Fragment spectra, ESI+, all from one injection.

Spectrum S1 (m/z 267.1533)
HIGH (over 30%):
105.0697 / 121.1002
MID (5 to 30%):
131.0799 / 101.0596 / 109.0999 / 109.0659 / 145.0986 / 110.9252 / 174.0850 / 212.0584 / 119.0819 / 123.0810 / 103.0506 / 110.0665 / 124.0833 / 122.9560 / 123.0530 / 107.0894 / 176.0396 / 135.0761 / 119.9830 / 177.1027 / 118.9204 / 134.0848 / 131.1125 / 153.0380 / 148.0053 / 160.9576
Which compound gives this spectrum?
Small ions: 121.1002 C9H13+, 105.0697 C8H9+, 101.0596 C5H9O2+. Observed at 33.0 min.

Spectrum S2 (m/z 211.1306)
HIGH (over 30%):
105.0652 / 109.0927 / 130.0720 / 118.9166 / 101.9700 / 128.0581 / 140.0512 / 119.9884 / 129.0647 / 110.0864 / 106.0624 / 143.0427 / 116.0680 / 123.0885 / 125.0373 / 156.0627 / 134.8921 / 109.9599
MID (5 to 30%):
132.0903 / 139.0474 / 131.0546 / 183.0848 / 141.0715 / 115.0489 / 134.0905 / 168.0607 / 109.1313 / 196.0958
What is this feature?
No confident match or formula. Observed at 33.0 min.

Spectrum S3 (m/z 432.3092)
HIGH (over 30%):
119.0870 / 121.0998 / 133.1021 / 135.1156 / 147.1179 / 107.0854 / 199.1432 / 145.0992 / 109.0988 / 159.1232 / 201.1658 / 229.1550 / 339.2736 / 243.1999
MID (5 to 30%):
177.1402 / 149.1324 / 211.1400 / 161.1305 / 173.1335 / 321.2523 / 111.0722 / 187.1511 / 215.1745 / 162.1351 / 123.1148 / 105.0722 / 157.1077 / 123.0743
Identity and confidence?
Best ion formula, uncertain: C26H42NO4+. Much of the strong signal is not assigned to this ion. Observed at 33.3 min.

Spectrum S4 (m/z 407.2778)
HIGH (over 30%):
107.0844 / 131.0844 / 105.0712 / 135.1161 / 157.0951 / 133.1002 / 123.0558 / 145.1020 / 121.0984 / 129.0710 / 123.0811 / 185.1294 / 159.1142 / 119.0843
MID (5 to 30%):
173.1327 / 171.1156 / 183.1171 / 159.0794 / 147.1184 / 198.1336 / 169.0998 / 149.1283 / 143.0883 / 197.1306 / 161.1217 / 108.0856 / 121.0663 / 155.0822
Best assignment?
Best ion formula, uncertain: C24H39O5+. Observed at 33.3 min.

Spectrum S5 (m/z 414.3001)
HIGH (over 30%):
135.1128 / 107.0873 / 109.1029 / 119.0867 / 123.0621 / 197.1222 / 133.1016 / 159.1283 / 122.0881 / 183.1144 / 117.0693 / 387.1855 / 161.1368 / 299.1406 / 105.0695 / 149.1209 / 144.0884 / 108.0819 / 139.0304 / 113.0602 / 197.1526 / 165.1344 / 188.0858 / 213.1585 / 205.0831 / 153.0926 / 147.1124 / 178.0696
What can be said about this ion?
Best ion formula, uncertain: C26H40NO3+. Much of the strong signal is not assigned to this ion. Observed at 33.3 min.

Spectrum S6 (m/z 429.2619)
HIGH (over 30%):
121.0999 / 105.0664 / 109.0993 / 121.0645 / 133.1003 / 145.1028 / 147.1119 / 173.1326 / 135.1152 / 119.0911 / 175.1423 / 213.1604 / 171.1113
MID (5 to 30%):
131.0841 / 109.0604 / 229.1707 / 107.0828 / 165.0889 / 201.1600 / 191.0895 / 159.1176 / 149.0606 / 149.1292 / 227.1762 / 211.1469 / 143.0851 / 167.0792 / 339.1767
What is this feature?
Best ion formula, uncertain: C26H37O5+. Much of the strong signal is not assigned to this ion. Observed at 33.4 min.

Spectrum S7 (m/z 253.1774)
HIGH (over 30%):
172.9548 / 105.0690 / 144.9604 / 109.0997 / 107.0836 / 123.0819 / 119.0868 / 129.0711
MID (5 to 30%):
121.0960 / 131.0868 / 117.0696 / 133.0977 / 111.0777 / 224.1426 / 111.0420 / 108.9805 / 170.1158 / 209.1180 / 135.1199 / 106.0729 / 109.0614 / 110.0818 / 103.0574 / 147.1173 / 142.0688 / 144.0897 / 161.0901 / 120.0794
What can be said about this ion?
Small ions: 105.0690 C8H9+. Observed at 33.4 min.

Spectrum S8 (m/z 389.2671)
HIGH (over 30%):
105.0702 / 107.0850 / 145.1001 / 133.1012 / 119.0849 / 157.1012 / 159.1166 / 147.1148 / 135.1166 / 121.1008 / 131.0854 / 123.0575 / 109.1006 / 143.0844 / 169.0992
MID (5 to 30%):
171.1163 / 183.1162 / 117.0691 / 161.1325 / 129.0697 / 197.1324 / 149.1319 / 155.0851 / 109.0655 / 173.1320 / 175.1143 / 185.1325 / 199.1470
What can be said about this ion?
Best ion formula, uncertain: C24H37O4+. Observed at 33.5 min.
Assigned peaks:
  199.1470: C15H19+
  197.1324: C15H17+
  185.1325: C14H17+
  183.1162: C14H15+
  173.1320: C13H17+
  171.1163: C13H15+
  161.1325: C12H17+
  159.1166: C12H15+
  157.1012: C12H13+
  155.0851: C12H11+
  149.1319: C11H17+
  145.1001: C11H13+
  143.0844: C11H11+
  135.1166: C10H15+
  133.1012: C10H13+
  131.0854: C10H11+
  129.0697: C10H9+
  121.1008: C9H13+
  119.0849: C9H11+
  117.0691: C9H9+
  109.1006: C8H13+
  109.0655: C7H9O+
  107.0850: C8H11+
  105.0702: C8H9+

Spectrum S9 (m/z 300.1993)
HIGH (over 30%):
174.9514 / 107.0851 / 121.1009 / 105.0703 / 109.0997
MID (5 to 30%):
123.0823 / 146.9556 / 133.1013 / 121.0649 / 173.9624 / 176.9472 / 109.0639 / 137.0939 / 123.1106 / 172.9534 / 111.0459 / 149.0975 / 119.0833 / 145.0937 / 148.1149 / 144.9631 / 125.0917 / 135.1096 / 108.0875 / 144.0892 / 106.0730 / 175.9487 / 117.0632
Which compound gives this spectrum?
Small ions: 121.1009 C9H13+, 107.0851 C8H11+. Observed at 33.5 min.

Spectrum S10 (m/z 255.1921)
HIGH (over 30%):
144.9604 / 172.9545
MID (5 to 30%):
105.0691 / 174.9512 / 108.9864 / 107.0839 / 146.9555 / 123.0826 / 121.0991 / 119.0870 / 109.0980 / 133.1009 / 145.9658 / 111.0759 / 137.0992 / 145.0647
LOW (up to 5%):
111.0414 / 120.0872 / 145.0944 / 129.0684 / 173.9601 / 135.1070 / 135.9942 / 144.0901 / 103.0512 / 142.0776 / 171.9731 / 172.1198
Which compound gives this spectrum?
No annotation. Observed at 33.5 min.

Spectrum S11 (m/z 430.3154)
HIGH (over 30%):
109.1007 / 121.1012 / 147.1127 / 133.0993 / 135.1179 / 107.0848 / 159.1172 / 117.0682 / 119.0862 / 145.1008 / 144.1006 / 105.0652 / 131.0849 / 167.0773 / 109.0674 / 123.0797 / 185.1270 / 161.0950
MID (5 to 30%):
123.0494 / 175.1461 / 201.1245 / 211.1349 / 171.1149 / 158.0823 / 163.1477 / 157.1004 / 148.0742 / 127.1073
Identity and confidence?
Best ion formula, uncertain: C23H44NO6+. Observed at 33.5 min.

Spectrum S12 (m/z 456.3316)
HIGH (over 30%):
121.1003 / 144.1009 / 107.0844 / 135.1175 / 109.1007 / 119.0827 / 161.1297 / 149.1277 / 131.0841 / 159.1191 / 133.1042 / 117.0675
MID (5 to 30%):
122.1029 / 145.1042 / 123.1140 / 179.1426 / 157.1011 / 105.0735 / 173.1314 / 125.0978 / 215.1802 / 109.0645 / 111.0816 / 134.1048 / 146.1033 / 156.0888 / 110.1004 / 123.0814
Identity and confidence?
Small ions: 173.1314 C13H17+, 157.1011 C12H13+, 149.1277 C6H17N2O2+, 121.1003 C9H13+, 109.1007 C8H13+, 107.0844 C8H11+. Observed at 33.5 min.

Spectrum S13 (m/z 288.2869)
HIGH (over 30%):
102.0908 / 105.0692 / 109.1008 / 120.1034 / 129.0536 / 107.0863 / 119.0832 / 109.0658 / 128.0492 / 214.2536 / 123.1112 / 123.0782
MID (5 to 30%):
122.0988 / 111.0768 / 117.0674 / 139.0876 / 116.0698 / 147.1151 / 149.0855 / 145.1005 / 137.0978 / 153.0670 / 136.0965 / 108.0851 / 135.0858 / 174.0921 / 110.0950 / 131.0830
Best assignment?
No confident match or formula. Observed at 33.6 min.

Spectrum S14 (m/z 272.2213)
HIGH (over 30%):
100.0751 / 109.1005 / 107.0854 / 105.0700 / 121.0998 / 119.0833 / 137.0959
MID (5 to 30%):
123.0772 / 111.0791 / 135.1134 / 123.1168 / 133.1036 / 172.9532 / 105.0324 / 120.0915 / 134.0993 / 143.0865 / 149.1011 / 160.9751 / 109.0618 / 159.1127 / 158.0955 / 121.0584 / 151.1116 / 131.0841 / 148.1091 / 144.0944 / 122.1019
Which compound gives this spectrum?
Best ion formula, uncertain: C15H30NO3+. Observed at 33.6 min.
Assigned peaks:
  137.0959: C9H13O+
  123.1168: C9H15+
  109.1005: C8H13+
  107.0854: C8H11+
  105.0700: C8H9+
  105.0324: C7H5O+
  100.0751: C5H10NO+

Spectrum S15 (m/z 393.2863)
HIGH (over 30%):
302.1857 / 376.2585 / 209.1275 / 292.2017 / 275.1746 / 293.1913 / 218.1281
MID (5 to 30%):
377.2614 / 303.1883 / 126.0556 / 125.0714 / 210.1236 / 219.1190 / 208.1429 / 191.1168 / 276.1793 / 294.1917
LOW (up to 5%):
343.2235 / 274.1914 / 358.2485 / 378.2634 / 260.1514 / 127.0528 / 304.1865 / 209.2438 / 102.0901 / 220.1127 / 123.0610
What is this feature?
Tentatively CC(C)(C)C(=O)Nc1cc(NC(=O)C(C)(C)C)cc(NC(=O)C(C)(C)C)c1 or a related isomer (C21H33N3O3, [M+NH4]+). Observed at 33.6 min.
Assigned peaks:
  376.2585: C21H34N3O3+ (loss of NH3)
  358.2485: C21H32N3O2+ (loss of H2O + NH3)
  302.1857: C19H26O3+•
  292.2017: C16H26N3O2+
  275.1746: C16H23N2O2+
  274.1914: C16H24N3O+
  218.1281: C12H16N3O+
  210.1236: C10H16N3O2+
  209.1275: C11H17N2O2+
  208.1429: C11H18N3O+
  191.1168: C11H15N2O+
  126.0556: C6H8NO2+
  125.0714: C6H9N2O+
Candidates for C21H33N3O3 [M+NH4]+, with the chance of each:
  CC(C)(C)C(=O)Nc1cc(NC(=O)C(C)(C)C)cc(NC(=O)C(C)(C)C)c1, p=0.28
  none of these, p=0.72

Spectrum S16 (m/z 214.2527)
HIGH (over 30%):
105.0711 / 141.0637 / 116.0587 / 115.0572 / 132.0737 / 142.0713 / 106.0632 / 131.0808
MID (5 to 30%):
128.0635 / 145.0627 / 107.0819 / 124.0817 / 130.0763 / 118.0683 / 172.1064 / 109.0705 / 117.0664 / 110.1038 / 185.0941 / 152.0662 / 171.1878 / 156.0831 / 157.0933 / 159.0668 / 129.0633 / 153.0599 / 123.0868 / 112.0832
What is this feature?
Best ion formula, uncertain: C14H32N+. Much of the strong signal is not assigned to this ion. Observed at 33.7 min.

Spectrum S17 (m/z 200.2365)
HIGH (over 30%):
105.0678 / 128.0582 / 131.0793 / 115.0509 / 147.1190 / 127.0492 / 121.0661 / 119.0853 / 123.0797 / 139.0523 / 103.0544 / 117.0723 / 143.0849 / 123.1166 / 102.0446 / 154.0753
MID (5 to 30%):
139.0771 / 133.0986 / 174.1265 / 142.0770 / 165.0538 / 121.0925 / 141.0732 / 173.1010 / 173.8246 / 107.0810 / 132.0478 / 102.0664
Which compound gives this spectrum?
Best ion formula, uncertain: C13H30N+. Much of the strong signal is not assigned to this ion. Observed at 33.7 min.

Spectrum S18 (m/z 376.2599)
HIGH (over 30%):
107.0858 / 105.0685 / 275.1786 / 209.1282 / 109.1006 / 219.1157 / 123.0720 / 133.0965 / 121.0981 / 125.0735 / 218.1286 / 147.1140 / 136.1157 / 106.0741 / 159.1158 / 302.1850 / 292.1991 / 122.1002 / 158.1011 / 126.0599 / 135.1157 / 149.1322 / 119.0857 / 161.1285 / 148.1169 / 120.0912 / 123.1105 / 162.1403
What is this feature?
Best ion formula, uncertain: C21H34N3O3+. Observed at 33.7 min.

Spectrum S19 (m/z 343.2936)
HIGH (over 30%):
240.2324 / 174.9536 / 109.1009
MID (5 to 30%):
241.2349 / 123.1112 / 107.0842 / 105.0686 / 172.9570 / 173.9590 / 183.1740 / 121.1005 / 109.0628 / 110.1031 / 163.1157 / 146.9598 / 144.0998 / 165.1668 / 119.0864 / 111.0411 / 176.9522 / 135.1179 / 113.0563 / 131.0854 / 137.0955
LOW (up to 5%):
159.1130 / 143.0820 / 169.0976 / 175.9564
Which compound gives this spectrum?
Composition C19H39N2O3+; not identified further. This scan alone may not settle the call. Observed at 33.8 min.
Assigned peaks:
  240.2324: C15H30NO+
  183.1740: C12H23O+
  169.0976: C8H13N2O2+
  159.1130: C7H15N2O2+
  143.0820: C6H11N2O2+
  137.0955: C9H13O+
  131.0854: C10H11+
  121.1005: C9H13+
  109.1009: C8H13+
  105.0686: C8H9+

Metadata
Listed for the study as a whole: rat, mouse
Instrument: 6530 QTOF/MS
Preparation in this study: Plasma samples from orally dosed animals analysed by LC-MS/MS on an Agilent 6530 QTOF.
Material: plasma
Study: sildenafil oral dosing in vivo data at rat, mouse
